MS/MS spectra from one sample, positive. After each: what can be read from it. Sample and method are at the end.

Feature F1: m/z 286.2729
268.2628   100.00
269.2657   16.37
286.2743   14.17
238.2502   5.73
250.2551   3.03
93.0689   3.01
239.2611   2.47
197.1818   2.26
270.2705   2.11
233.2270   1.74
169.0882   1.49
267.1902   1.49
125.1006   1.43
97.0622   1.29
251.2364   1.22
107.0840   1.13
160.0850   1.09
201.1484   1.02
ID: Ion C17H36NO2+, likely [M+H]+ of C17H35NO2; structure open. This scan alone may not settle the call. Retention time: 5.3 min.
Peaks: 286.2743 C17H36NO2+ precursor; 268.2628 C17H34NO+ (loss of H2O)

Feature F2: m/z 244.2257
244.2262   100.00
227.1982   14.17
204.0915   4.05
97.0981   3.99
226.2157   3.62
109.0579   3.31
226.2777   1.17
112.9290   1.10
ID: Ion formula C14H30NO2+; adduct and structure open. This scan alone may not settle the call. Retention time: 5.3 min.

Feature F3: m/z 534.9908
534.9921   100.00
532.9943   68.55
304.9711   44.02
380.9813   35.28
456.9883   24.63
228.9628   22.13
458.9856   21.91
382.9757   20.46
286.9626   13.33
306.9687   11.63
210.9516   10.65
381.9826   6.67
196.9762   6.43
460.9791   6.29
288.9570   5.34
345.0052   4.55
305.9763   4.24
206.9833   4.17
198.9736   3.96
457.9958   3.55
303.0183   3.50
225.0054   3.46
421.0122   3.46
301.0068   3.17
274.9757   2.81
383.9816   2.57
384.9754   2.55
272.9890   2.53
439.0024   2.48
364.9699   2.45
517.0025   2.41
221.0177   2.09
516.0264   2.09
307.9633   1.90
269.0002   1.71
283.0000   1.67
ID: Reads as inorganic or metal-containing ion. Retention time: 5.4 min.

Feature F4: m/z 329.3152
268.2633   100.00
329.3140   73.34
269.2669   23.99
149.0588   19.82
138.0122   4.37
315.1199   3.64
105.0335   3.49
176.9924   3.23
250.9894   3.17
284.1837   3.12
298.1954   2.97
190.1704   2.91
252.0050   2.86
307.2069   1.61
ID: Ion C19H41N2O2+, likely [M+H]+ of C19H40N2O2; structure open. This scan alone may not settle the call. Retention time: 5.4 min.
Structure candidates for C19H40N2O2 [M+H]+, most likely first: N,N-dimethyl-3-(tetradecanoylamino)propan-1-amine oxide, CCCCCCCCCCCCCC(=O)NCCC[N+](C)(C)[O-]: 0.42; not listed: 0.58
Peaks: 329.3140 C19H41N2O2+ precursor; 268.2633 C17H34NO+ (loss of C2H7NO)

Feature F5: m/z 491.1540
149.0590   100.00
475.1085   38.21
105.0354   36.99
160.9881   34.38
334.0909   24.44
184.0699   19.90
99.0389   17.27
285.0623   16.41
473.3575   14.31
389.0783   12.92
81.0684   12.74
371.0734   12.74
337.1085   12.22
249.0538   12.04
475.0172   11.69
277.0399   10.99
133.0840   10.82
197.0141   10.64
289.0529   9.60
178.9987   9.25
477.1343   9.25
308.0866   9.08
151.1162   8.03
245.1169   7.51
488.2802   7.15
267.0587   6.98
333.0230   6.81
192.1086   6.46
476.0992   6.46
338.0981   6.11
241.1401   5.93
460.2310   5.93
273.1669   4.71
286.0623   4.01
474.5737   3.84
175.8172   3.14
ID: Best ion formula, uncertain: C24H27O11+. Retention time: 5.5 min.

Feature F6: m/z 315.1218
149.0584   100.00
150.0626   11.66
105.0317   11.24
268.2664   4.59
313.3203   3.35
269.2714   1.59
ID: Likely Diethylene glycol dibenzoate, O=C(OCCOCCOC(=O)c1ccccc1)c1ccccc1 (C18H18O5, [M+H]+). This scan alone may not settle the call. Retention time: 5.5 min.
Structure candidates for C18H18O5 [M+H]+, most likely first: Diethylene glycol dibenzoate, O=C(OCCOCCOC(=O)c1ccccc1)c1ccccc1: 0.87; not listed: 0.13
Peaks: 149.0584 C9H9O2+ (piece *CCOC(=O)c1ccccc1)

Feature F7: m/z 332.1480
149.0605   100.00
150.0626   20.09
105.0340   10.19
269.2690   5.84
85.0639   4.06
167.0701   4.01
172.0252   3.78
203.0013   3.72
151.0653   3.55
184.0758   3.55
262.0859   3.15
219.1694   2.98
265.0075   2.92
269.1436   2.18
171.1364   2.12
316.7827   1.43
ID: Tentatively Diethylene glycol dibenzoate, O=C(OCCOCCOC(=O)c1ccccc1)c1ccccc1 (C18H18O5, [M+NH4]+). Retention time: 5.5 min.
Structure candidates for C18H18O5 [M+NH4]+, most likely first: Diethylene glycol dibenzoate, O=C(OCCOCCOC(=O)c1ccccc1)c1ccccc1: 0.63; not listed: 0.37
Peaks: 167.0701 C9H11O3+ (loss of C9H11NO2); 149.0605 C9H9O2+ (loss of C9H13NO3); 105.0340 C7H5O+; 85.0639 C5H9O+

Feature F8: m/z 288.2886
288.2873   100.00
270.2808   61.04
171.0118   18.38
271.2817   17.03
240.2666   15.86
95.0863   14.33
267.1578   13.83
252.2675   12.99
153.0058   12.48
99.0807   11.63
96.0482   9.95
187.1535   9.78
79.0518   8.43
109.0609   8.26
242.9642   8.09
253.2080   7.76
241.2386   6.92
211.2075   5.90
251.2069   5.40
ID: Ion C17H38NO2+, likely [M+H]+ of C17H37NO2; structure open. Retention time: 5.5 min.
Peaks: 288.2873 C17H38NO2+ precursor; 270.2808 C17H36NO+ (loss of H2O); 252.2675 C17H34N+ (loss of 2 H2O); 240.2666 C16H34N+ (loss of CH4O2); 99.0807 C6H11O+ (loss of C11H27NO); 95.0863 C7H11+ (loss of C10H27NO2)

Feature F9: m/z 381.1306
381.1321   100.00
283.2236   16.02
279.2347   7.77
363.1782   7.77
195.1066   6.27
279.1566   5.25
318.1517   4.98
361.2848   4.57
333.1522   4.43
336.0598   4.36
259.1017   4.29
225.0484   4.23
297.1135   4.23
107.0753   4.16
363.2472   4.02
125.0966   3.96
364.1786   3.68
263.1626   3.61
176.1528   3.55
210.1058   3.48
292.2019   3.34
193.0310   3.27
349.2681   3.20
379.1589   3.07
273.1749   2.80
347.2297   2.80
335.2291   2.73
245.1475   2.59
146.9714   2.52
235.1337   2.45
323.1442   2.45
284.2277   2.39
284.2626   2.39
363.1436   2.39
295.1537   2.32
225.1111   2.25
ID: Best ion formula, uncertain: C20H22NaO6+. This scan alone may not settle the call. Retention time: 5.5 min.

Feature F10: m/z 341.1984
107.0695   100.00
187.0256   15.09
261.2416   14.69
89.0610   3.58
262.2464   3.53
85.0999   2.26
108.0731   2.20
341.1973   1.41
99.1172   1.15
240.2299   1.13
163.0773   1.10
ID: Tentatively 2-(2-undecoxyethoxy)ethyl hydrogen sulfate, CCCCCCCCCCCOCCOCCOS(=O)(=O)O or a related isomer (C15H32O6S, [M+H]+). Retention time: 5.5 min.
Structure candidates for C15H32O6S [M+H]+, most likely first: 2-(2-undecoxyethoxy)ethyl hydrogen sulfate, CCCCCCCCCCCOCCOCCOS(=O)(=O)O: 0.59; not listed: 0.41
Peaks: 341.1973 C15H33O6S+ precursor; 261.2416 C15H33O3+ (loss of SO3); 187.0256 C4H11O6S+ (loss of C11H22); 107.0695 C4H11O3+

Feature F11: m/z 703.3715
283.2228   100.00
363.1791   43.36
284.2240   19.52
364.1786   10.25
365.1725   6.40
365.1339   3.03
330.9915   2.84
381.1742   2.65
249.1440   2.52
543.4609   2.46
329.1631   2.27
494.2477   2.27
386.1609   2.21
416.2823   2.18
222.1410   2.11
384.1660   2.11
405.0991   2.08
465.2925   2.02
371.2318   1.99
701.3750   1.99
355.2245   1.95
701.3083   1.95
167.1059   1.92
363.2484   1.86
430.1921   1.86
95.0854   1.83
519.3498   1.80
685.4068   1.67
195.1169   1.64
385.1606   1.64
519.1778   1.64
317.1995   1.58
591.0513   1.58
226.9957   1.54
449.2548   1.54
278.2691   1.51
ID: Best ion formula, uncertain: C30H64NaO12S2+. Retention time: 5.5 min.
Structure candidates for C15H32O6S [2M+Na]+, most likely first: 2-(2-undecoxyethoxy)ethyl hydrogen sulfate, CCCCCCCCCCCOCCOCCOS(=O)(=O)O: 0.30; (2-dodecoxy-3-hydroxypropyl) hydrogen sulfate, CCCCCCCCCCCCOC(CO)COS(=O)(=O)O: 0.07; (3-dodecoxy-2-hydroxypropyl) hydrogen sulfate, CCCCCCCCCCCCOCC(O)COS(=O)(=O)O: 0.05; not listed: 0.58
Peaks: 283.2228 C15H32NaO3+

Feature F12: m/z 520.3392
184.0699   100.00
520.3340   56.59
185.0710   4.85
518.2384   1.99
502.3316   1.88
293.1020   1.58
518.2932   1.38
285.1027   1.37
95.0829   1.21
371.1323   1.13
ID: Ion formula C26H51NO7P+; adduct and structure open. This scan alone may not settle the call. Retention time: 5.6 min.

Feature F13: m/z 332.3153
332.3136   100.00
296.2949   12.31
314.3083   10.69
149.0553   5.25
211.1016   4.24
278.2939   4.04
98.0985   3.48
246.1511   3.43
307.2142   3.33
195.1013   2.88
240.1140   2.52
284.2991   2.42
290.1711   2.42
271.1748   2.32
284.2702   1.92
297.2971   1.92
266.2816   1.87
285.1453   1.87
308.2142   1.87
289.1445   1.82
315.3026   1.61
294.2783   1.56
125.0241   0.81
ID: Best ion formula, uncertain: C19H42NO3+. Retention time: 5.6 min.

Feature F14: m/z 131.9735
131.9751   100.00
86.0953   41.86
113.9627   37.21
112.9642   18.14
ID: Reads as iron adduct ion (FeC2H6NO2+). This scan alone may not settle the call. Retention time: 5.6 min.

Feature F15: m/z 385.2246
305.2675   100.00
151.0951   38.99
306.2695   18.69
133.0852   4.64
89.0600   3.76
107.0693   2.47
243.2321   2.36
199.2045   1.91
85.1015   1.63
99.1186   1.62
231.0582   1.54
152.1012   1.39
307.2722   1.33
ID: Tentatively 2-[2-(2-undecoxyethoxy)ethoxy]ethyl hydrogen sulfate, CCCCCCCCCCCOCCOCCOCCOS(=O)(=O)O or a related isomer (C17H36O7S, [M+H]+). Retention time: 5.6 min.
Structure candidates for C17H36O7S [M+H]+, most likely first: 2-[2-(2-undecoxyethoxy)ethoxy]ethyl hydrogen sulfate, CCCCCCCCCCCOCCOCCOCCOS(=O)(=O)O: 0.62; not listed: 0.38
Peaks: 305.2675 C17H37O4+ (loss of SO3); 151.0951 C6H15O4+; 133.0852 C6H13O3+

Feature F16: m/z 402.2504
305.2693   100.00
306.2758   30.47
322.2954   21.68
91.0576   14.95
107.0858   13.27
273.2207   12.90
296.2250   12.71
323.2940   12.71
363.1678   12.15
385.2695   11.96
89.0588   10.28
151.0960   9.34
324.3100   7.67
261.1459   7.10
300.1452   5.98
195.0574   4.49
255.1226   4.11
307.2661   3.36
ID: Ion C17H40NO7S+, likely [M+NH4]+ of C17H36O7S; structure open. Class: Organic sulfuric acids and derivatives. Retention time: 5.7 min.
Structure candidates for C17H36O7S [M+NH4]+, most likely first: 2-[2-(2-undecoxyethoxy)ethoxy]ethyl hydrogen sulfate, CCCCCCCCCCCOCCOCCOCCOS(=O)(=O)O: 0.47; not listed: 0.53
Peaks: 305.2693 C17H37O4+ (loss of H3NO3S); 300.1452 C11H26NO6S+ (loss of C6H14O); 151.0960 C6H15O4+; 107.0858 C8H11+; 91.0576 C4H11S+; 89.0588 C4H9O2+

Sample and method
Species: Homo sapiens
Acquired on: maXis
Preparation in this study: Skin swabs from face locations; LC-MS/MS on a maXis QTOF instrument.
Treatment: no cleanser (washout, water only)
Time: end of washout, week 4
Material: facial skin swab
Study: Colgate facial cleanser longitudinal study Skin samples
Tags: Facial cleanser, skin, temporal
MassIVE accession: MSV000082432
